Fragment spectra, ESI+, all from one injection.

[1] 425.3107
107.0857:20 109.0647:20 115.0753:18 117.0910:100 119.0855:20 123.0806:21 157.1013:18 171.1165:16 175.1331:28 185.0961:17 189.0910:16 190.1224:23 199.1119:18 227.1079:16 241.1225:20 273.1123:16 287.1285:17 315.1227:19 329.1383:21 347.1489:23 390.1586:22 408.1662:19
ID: [M+H]+ of C21H44O8; best candidate, uncertain: PPG (7), CC(O)COC(C)COC(C)COC(C)COC(C)COC(C)COC(C)CO. (p = 0.54). Elutes at 7.2 min.
Fragment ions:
  107.0857 C8H11+
  109.0647 C7H9O+
  115.0753 C6H11O2+
  117.0910 C6H13O2+
  119.0855 C9H11+
  123.0806 C8H11O+
  157.1013 C12H13+
  171.1165 C13H15+
  175.1331 C9H19O3+
  185.0961 C13H13O+
  189.0910 C12H13O2+
  199.1119 C14H15O+
Ranked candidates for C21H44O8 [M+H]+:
  PPG (7), CC(O)COC(C)COC(C)COC(C)COC(C)COC(C)COC(C)CO: 0.54
  CC(O)COCC(C)OCC(C)OCC(C)OCC(C)OCC(C)OCC(C)O: 0.06
  not listed: 0.40

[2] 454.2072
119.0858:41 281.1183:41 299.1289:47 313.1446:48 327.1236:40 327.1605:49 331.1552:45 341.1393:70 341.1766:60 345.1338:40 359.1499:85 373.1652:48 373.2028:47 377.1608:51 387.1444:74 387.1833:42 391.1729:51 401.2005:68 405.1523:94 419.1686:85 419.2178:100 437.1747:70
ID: C22H32NO9+; most likely C22H28O9 as [M+NH4]+. No structure assigned. (p = 0.96). Elutes at 7.4 min.
Fragment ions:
  119.0858 C9H11+
  313.1446 C19H21O4+
  327.1236 C19H19O5+
  327.1605 C20H23O4+
  331.1552 C19H23O5+
  341.1393 C20H21O5+
  345.1338 C19H21O6+
  359.1499 C20H23O6+ loss of C2H9NO3
  373.1652 C21H25O6+ loss of CH7NO3
  377.1608 C20H25O7+ loss of C2H7NO2
  387.1444 C21H23O7+ loss of CH9NO2

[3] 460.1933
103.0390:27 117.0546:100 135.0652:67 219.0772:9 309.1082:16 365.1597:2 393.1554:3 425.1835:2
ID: Best ion formula, uncertain: C19H30N3O10+. (p = 0.58). Elutes at 7.1 min.
Fragment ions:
  103.0390 C4H7O3+
  117.0546 C5H9O3+
  135.0652 C5H11O4+
  219.0772 C11H11N2O3+
  309.1082 C14H17N2O6+

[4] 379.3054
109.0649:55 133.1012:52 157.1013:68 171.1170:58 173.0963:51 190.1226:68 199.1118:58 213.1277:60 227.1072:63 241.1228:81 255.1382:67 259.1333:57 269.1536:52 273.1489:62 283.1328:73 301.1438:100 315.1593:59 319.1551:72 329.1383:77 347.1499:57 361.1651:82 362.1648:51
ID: Best ion formula, uncertain: C20H43O6+. This spectrum alone may not be enough to confirm it. Much of the strong signal is not assigned to this ion. Elutes at 7.3 min.

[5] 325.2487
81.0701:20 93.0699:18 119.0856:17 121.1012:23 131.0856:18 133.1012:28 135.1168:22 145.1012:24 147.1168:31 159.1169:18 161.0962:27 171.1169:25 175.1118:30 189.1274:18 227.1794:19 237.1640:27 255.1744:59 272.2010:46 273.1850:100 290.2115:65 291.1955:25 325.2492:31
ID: C18H33N2O3+; most likely C18H32N2O3 as [M+H]+. No structure assigned. This scan alone may not settle the call. (p = 0.82). Elutes at 7.0 min.
Fragment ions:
  81.0701 C6H9+
  93.0699 C7H9+
  119.0856 C9H11+
  121.1012 C9H13+
  131.0856 C10H11+
  133.1012 C10H13+
  135.1168 C10H15+
  145.1012 C11H13+
  147.1168 C11H15+
  159.1169 C12H15+
  161.0962 C11H13O+
  171.1169 C13H15+
  175.1118 C12H15O+
  227.1794 C17H23+ loss of CH10N2O3
  272.2010 C18H26NO+ loss of 2 H2O + NH3
  290.2115 C18H28NO2+ loss of H2O + NH3
  325.2492 precursor

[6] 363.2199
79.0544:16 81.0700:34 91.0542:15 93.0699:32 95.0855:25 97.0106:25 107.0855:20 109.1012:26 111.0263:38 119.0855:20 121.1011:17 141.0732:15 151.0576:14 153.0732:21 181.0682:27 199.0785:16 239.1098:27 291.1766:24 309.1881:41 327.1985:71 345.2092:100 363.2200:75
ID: Tentative formulas, best first: C18H35O5S+ (91% of fragment height). Neutral losses: H2O to 345.2092, 2 H2O to 327.1985, 3 H2O to 309.1881. Low-mass fragments fit 121.1011 C9H13+, 119.0855 C9H11+, 109.1012 C8H13+, 107.0855 C8H11+, 95.0855 C7H11+, 93.0699 C7H9+, 91.0542 C7H7+, 81.0700 C6H9+, 79.0544 C6H7+. Possible markers: 91.0542 (benzyl or tropylium). Elutes at 7.2 min.

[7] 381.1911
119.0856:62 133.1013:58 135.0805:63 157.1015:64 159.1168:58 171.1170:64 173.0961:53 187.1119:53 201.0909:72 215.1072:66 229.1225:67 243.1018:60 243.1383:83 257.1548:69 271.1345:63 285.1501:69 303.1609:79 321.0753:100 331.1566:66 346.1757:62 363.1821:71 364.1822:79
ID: C20H29O7+; most likely C20H28O7 as [M+H]+. No structure assigned. (p = 0.96). Elutes at 7.6 min.
Fragment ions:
  119.0856 C9H11+
  133.1013 C10H13+
  135.0805 C9H11O+
  157.1015 C12H13+
  159.1168 C12H15+
  171.1170 C13H15+
  173.0961 C12H13O+
  187.1119 C13H15O+
  201.0909 C13H13O2+
  215.1072 C14H15O2+
  229.1225 C15H17O2+
  243.1383 C16H19O2+
  257.1548 C17H21O2+

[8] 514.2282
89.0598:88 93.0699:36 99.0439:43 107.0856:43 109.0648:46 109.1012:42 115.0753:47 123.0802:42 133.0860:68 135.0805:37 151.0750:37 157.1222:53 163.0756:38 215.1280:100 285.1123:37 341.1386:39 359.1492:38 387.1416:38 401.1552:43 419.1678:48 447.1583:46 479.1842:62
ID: Best ion formula, uncertain: C24H36NO11+. (p = 0.59). Elutes at 7.4 min.
Fragment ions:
  89.0598 C4H9O2+
  93.0699 C7H9+
  99.0439 C5H7O2+
  107.0856 C8H11+
  109.0648 C7H9O+
  109.1012 C8H13+
  115.0753 C6H11O2+
  123.0802 C8H11O+
  133.0860 C6H13O3+
  135.0805 C9H11O+
  151.0750 C9H11O2+
  157.1222 C9H17O2+
  163.0756 C10H11O2+
  215.1280 C11H19O4+

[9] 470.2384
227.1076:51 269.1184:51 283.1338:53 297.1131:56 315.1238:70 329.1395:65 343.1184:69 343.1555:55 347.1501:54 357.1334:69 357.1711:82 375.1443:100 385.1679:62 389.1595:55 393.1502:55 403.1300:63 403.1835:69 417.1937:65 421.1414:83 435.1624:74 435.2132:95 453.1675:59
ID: Composition C23H36NO9+; not identified further. Elutes at 7.1 min.

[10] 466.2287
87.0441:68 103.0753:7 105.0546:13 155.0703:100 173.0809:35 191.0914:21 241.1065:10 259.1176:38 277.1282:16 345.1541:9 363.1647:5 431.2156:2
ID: [M+NH4]+ of C20H32O11, probably CC(O)CC(=O)OC(C)CC(=O)OC(C)CC(=O)OC(C)CC(=O)OC(C)CC(=O)O. (p = 0.73). Elutes at 7.4 min.
Fragment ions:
  87.0441 C4H7O2+
  103.0753 C5H11O2+
  105.0546 C4H9O3+
  155.0703 C8H11O3+
  173.0809 C8H13O4+
  191.0914 C8H15O5+
  241.1065 C12H17O5+
  259.1176 C12H19O6+
  277.1282 C12H21O7+
  345.1541 C16H25O8+
  363.1647 C16H27O9+
Ranked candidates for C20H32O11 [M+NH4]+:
  CC(O)CC(=O)OC(C)CC(=O)OC(C)CC(=O)OC(C)CC(=O)OC(C)CC(=O)O: 0.73
  not listed: 0.27

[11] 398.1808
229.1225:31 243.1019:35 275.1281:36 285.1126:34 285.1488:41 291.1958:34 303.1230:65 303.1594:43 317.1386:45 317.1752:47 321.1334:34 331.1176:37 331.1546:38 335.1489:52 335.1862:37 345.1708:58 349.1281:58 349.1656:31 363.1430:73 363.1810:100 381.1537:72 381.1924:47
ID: C19H28NO8+; most likely C19H24O8 as [M+NH4]+. No structure assigned. (p = 0.99). Elutes at 6.9 min.
Fragment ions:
  229.1225 C15H17O2+
  275.1281 C16H19O4+
  285.1126 C17H17O4+
  285.1488 C18H21O3+
  291.1958 C18H27O3+
  303.1230 C17H19O5+ loss of C2H9NO3
  303.1594 C18H23O4+ loss of CH5NO4
  317.1386 C18H21O5+ loss of CH7NO3
  321.1334 C17H21O6+ loss of C2H7NO2
  331.1176 C18H19O6+ loss of CH9NO2
  335.1489 C18H23O6+ loss of CH5NO2
  349.1281 C18H21O7+ loss of CH7NO
  363.1430 C19H23O7+ loss of H2O + NH3
  381.1537 C19H25O8+ loss of NH3

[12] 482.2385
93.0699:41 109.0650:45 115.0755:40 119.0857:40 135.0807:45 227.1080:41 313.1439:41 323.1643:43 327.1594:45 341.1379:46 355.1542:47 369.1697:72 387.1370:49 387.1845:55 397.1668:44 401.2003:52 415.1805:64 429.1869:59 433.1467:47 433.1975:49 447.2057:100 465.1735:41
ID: Composition C24H36NO9+; not identified further. This scan alone may not settle the call. Elutes at 7.4 min.

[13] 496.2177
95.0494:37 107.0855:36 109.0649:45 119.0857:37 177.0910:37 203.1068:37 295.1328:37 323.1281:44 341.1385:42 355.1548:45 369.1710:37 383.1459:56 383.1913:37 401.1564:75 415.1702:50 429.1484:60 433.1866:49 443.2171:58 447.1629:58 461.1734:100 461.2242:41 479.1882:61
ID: Composition C24H34NO10+; not identified further. Elutes at 6.9 min.

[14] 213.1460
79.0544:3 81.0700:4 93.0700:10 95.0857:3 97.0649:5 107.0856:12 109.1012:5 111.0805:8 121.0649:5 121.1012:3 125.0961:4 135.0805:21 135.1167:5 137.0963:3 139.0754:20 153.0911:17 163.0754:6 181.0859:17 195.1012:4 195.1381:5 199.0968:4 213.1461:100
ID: Best ion formula, uncertain: C10H22NaO3+. This ion alone may not settle the call. Elutes at 7.1 min.

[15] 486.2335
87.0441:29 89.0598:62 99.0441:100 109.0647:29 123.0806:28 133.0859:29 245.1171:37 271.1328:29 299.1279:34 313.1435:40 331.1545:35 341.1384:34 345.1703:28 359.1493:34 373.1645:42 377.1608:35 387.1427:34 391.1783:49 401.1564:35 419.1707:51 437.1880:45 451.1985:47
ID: C23H36NO10+; most likely C23H32O10 as [M+NH4]+. No structure assigned. (p = 0.84). Elutes at 7.5 min.
Fragment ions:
  87.0441 C4H7O2+
  89.0598 C4H9O2+
  99.0441 C5H7O2+
  109.0647 C7H9O+
  123.0806 C8H11O+
  133.0859 C6H13O3+
  245.1171 C15H17O3+
  341.1384 C20H21O5+
  345.1703 C20H25O5+
  359.1493 C20H23O6+
  373.1645 C21H25O6+
  377.1608 C20H25O7+
  387.1427 C21H23O7+ loss of C2H13NO3
  419.1707 C22H27O8+ loss of CH9NO2

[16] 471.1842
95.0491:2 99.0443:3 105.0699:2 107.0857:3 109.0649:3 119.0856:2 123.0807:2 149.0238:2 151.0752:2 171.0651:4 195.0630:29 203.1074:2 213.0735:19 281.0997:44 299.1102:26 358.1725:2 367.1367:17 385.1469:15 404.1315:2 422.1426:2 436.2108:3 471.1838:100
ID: [M+Na]+ of C20H32O11, probably CC(O)CC(=O)OC(C)CC(=O)OC(C)CC(=O)OC(C)CC(=O)OC(C)CC(=O)O. Likely class: Carboxylic acids and derivatives. (p = 0.75). Elutes at 7.3 min.
Fragment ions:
  95.0491 C6H7O+
  99.0443 C5H7O2+
  105.0699 C8H9+
  107.0857 C8H11+
  109.0649 C7H9O+
  119.0856 C9H11+
  123.0807 C8H11O+
  149.0238 C8H5O3+
  151.0752 C9H11O2+
  171.0651 C8H11O4+
  195.0630 C8H12NaO4+
  203.1074 C13H15O2+
  213.0735 C8H14NaO5+
  281.0997 C12H18NaO6+
  299.1102 C12H20NaO7+
  367.1367 C16H24NaO8+
  385.1469 C16H26NaO9+ loss of C4H6O2
  471.1838 precursor
Ranked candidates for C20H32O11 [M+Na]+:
  CC(O)CC(=O)OC(C)CC(=O)OC(C)CC(=O)OC(C)CC(=O)OC(C)CC(=O)O: 0.75
  not listed: 0.25

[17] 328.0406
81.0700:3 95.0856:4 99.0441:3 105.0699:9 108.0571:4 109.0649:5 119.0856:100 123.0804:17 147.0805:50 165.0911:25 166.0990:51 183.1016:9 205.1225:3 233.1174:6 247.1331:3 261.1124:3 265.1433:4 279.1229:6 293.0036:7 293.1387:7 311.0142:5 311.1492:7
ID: Tentative formulas, best first: C14H15ClNO4S+ (75% of fragment height). Low-mass fragments fit 123.0804 C8H11O+, 119.0856 C9H11+, 109.0649 C7H9O+, 105.0699 C8H9+. Elutes at 7.0 min.

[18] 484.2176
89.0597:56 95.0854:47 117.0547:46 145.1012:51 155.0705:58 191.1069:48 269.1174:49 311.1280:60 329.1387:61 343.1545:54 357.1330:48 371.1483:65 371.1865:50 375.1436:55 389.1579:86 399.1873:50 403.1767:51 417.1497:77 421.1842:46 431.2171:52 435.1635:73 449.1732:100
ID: C23H34NO10+; most likely C23H30O10 as [M+NH4]+. No structure assigned. (p = 0.95). Elutes at 7.3 min.
Fragment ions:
  89.0597 C4H9O2+
  95.0854 C7H11+
  117.0547 C5H9O3+
  145.1012 C11H13+
  155.0705 C8H11O3+
  191.1069 C12H15O2+
  343.1545 C20H23O5+
  357.1330 C20H21O6+
  371.1483 C21H23O6+
  371.1865 C22H27O5+
  375.1436 C20H23O7+
  403.1767 C22H27O7+ loss of CH7NO3

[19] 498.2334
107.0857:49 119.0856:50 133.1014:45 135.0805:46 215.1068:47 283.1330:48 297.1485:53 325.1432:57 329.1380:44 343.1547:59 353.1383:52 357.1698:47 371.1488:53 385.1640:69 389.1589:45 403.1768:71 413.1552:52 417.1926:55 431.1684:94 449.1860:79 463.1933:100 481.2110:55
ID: C24H36NO10+; most likely C24H32O10 as [M+NH4]+. No structure assigned. (p = 0.95). Elutes at 7.5 min.
Fragment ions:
  107.0857 C8H11+
  119.0856 C9H11+
  133.1014 C10H13+
  135.0805 C9H11O+
  215.1068 C14H15O2+
  353.1383 C21H21O5+
  357.1698 C21H25O5+
  371.1488 C21H23O6+
  385.1640 C22H25O6+
  389.1589 C21H25O7+
  403.1768 C22H27O7+ loss of C2H9NO3
  417.1926 C23H29O7+ loss of CH7NO3

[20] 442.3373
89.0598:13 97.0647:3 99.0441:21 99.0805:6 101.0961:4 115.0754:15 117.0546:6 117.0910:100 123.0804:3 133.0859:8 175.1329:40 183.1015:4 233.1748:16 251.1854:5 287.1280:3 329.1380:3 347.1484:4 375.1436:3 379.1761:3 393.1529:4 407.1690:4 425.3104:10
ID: Tentatively PPG (7), CC(O)COC(C)COC(C)COC(C)COC(C)COC(C)COC(C)CO or a related isomer (C21H44O8, [M+NH4]+). (p = 0.56). Elutes at 7.2 min.
Fragment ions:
  89.0598 C4H9O2+
  99.0441 C5H7O2+
  99.0805 C6H11O+
  101.0961 C6H13O+
  115.0754 C6H11O2+
  117.0546 C5H9O3+
  117.0910 C6H13O2+
  133.0859 C6H13O3+
  175.1329 C9H19O3+
  233.1748 C12H25O4+
  251.1854 C12H27O5+
  425.3104 C21H45O8+ loss of NH3
Ranked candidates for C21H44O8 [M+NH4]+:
  PPG (7), CC(O)COC(C)COC(C)COC(C)COC(C)COC(C)COC(C)CO: 0.08
  OCCCOCCCOCCCOCCCOCCCOCCCOCCCO: 0.03
  not listed: 0.89

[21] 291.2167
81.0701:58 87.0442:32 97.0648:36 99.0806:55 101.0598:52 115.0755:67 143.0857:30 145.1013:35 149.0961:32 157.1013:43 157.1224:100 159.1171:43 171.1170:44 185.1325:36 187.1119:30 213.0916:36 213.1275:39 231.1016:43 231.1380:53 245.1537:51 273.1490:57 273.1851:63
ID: Best ion formula, uncertain: C15H31O5+. This scan alone may not settle the call. (p = 0.74). Elutes at 7.6 min.
Fragment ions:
  81.0701 C6H9+
  87.0442 C4H7O2+
  97.0648 C6H9O+
  99.0806 C6H11O+
  101.0598 C5H9O2+
  115.0755 C6H11O2+
  143.0857 C11H11+
  145.1013 C11H13+
  149.0961 C10H13O+
  157.1013 C12H13+
  157.1224 C9H17O2+
  159.1171 C12H15+

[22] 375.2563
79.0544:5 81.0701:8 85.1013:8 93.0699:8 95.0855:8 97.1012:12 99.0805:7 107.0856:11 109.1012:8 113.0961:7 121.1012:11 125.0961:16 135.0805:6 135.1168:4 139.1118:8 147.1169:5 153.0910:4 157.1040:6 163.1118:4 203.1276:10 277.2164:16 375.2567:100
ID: Tentative formulas, best first: C20H39O4S+ (96% of fragment height). Low-mass fragments fit 163.1118 C11H15O+, 147.1169 C11H15+, 139.1118 C9H15O+, 135.1168 C10H15+, 135.0805 C9H11O+, 125.0961 C8H13O+, 121.1012 C9H13+, 113.0961 C7H13O+, 109.1012 C8H13+, 107.0856 C8H11+, 99.0805 C6H11O+, 97.1012 C7H13+, 95.0855 C7H11+, 93.0699 C7H9+, 85.1013 C6H13+, 81.0701 C6H9+, 79.0544 C6H7+. Elutes at 7.3 min.

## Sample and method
Source given for the study: environmental samples
MS platform: Q Exactive
Preparation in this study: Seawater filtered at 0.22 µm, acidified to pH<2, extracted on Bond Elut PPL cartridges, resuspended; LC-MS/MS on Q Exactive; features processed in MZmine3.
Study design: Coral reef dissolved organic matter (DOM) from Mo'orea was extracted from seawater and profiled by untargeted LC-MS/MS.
Method: Q Exactive LC-MS/MS, PPL extract
Material: seawater DOM (PPL extract)
Setting: coral reef, Mo'orea
Dataset: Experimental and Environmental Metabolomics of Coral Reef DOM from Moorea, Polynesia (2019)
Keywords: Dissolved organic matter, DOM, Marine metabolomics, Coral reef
